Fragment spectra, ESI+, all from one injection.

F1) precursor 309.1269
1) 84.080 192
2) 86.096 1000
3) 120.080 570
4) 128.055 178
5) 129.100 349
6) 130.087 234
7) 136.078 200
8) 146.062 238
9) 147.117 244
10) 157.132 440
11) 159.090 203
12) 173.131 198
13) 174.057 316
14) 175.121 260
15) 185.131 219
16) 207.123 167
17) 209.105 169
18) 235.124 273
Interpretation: Low-mass fragments fit 86.096 C5H12N+, 84.080 C5H10N+. Tentative formulas, best first: C15H21N2O3S+ 0.26. Eluted at 3.0 min.

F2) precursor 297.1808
1) 84.082 154 = C5H10N+
2) 86.096 406 = C5H12N+
3) 116.073 128 = C5H10NO2+
4) 120.080 326 = C8H10N+
5) 129.102 147 = C6H13N2O+
6) 136.080 193
7) 147.118 76 = C11H15+
8) 153.104 93 = C8H13N2O+
9) 154.123 432 = C9H16NO+
10) 160.045 151
11) 175.116 91
12) 177.059 83
13) 182.120 1000 = C10H16NO2+
14) 183.121 144
15) 217.095 82
16) 278.184 72
17) 295.157 102
18) 297.183 158 = C15H25N2O4+ (precursor)
Interpretation: Ion formula probably C15H25N2O4+. Eluted at 3.0 min.

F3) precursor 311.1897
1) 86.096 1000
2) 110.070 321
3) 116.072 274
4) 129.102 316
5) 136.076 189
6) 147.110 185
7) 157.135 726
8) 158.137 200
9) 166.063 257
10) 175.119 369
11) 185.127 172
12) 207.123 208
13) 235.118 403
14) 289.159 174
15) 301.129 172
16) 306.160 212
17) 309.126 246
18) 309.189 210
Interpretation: Low-mass fragments fit 86.096 C5H12N+. Eluted at 3.0 min.

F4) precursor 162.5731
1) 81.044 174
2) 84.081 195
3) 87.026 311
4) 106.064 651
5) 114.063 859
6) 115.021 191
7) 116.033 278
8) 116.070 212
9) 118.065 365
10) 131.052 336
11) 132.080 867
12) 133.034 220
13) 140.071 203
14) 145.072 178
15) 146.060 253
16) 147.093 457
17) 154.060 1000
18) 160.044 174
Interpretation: Not annotated. Eluted at 3.0 min.

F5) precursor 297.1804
1) 84.081 156 = C5H10N+
2) 86.097 354 = C5H12N+
3) 110.072 141
4) 116.072 170 = C5H10NO2+
5) 120.082 444 = C8H10N+
6) 129.102 211 = C6H13N2O+
7) 136.076 217 = C8H10NO+
8) 147.036 137
9) 147.115 206
10) 154.125 470 = C9H16NO+
11) 160.045 368
12) 173.128 133 = C8H17N2O2+
13) 182.082 124 = C9H12NO3+
14) 182.119 1000 = C10H16NO2+
15) 201.121 144
16) 226.157 117
17) 271.128 111
18) 295.169 182
Interpretation: Ion formula probably C15H25N2O4+. A better scan would help confirm this. Eluted at 3.0 min.

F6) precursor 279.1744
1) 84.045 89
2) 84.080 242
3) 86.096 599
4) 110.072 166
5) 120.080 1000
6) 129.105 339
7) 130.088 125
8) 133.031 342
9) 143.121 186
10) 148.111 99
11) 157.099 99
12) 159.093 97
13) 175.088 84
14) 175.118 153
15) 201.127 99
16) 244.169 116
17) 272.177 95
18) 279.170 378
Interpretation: Low-mass fragments fit 86.096 C5H12N+, 84.080 C5H10N+. Eluted at 3.0 min.

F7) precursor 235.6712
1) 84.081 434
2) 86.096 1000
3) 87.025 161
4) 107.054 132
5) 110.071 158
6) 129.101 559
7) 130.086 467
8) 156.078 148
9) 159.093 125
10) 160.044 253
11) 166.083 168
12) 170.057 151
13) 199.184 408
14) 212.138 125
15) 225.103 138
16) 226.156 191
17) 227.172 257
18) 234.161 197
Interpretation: Unassigned. Eluted at 3.0 min.

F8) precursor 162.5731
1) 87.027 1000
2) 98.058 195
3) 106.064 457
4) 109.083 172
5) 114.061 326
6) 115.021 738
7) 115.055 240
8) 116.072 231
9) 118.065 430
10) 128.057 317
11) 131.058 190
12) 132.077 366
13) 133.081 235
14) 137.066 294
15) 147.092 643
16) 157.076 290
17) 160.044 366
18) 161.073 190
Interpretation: No annotation. Eluted at 3.0 min.

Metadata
Organism or sample type: Mus musculus
Mass spectrometer: maXis
Extract: ethanol-water (9:1)
Treatment: high-fat diet
Strain: C57Bl/6
Method: reverse phase C18, ESI positive, maXis Impact HD
Time: 11 months
Health: NASH, obesity, HCC, ABX
Antibiotics: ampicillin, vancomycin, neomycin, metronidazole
Material: feces
Data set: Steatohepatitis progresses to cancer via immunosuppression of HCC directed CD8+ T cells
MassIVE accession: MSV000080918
